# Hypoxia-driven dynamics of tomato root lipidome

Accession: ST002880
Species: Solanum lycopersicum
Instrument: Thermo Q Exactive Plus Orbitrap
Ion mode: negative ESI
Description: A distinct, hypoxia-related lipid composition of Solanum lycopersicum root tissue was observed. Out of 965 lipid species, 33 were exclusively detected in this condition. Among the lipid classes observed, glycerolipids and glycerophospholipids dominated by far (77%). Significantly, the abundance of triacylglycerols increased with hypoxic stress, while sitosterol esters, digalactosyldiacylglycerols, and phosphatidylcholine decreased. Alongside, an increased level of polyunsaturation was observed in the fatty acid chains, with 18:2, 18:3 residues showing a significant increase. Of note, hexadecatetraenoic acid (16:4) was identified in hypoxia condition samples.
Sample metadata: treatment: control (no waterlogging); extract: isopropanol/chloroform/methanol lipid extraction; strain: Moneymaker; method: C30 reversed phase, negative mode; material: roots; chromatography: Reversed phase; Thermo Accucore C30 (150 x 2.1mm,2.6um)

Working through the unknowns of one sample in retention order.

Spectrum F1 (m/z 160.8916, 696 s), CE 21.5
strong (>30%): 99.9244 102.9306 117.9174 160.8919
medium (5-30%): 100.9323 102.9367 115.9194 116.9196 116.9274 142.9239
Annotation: Reads as inorganic or metal-containing ion. The spectrum may be mixed.

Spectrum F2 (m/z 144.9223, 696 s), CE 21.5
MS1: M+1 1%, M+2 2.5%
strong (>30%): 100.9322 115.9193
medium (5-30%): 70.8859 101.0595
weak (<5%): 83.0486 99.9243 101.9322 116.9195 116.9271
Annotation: Reads as inorganic or metal-containing ion.

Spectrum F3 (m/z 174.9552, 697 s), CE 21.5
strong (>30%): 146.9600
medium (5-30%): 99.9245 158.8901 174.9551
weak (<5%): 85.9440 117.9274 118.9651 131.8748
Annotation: Reads as inorganic or metal-containing ion. A better scan would help confirm this.

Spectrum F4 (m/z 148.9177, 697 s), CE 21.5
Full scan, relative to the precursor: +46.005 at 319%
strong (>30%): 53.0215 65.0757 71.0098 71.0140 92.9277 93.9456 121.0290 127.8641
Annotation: Reads as inorganic or metal-containing ion. A better scan would help confirm this.

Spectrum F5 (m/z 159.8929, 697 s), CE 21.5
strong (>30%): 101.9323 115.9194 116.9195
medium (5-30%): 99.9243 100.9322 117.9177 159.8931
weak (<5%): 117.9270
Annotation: Reads as inorganic or metal-containing ion. The spectrum may be mixed.

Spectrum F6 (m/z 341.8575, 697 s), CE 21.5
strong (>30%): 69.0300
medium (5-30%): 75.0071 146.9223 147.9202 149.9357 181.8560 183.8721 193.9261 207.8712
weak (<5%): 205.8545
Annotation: Reads as inorganic or metal-containing ion.

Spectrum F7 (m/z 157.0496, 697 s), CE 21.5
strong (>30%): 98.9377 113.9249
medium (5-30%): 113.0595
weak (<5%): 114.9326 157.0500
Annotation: Reads as inorganic or metal-containing ion. The spectrum may be mixed.

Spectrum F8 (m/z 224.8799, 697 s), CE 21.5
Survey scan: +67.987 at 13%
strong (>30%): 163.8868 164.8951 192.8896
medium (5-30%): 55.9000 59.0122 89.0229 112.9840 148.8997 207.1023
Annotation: Reads as inorganic or metal-containing ion.

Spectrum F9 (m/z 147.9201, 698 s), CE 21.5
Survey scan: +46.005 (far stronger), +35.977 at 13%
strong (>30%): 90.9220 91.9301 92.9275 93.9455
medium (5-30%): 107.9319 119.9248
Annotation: Reads as inorganic or metal-containing ion.

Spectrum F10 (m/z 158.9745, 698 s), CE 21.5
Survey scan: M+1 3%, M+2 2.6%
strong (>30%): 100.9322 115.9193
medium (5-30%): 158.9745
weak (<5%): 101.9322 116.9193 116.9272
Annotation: Reads as inorganic or metal-containing ion.

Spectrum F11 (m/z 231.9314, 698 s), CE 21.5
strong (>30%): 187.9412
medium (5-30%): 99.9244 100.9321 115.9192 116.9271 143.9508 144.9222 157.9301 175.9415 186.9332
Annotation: Reads as inorganic or metal-containing ion.

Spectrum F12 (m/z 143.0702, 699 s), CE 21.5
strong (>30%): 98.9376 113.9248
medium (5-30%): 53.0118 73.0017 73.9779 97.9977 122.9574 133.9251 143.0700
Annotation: Reads as inorganic or metal-containing ion. A better scan would help confirm this. The spectrum may be mixed.

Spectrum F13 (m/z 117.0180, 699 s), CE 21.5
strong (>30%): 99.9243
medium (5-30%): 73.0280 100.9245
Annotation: Reads as inorganic or metal-containing ion. The spectrum may be mixed.

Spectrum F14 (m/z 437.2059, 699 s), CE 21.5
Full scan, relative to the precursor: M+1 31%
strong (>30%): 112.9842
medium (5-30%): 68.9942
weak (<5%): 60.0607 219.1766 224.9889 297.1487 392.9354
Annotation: Ion formula probably C23H30N2NaO5-. Another ion of the same compound would help confirm this.

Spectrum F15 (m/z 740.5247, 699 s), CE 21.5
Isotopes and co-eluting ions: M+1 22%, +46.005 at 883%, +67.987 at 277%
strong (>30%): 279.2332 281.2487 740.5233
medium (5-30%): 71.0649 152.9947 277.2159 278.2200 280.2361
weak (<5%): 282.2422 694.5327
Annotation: C41H75NO8P-; most likely C41H76NO8P as [M-H]-. No structure assigned. A better scan would help confirm this.
Fragment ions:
- m/z 279.2332 C18H31O2-
- m/z 281.2487 C18H33O2-
- m/z 740.5233 precursor
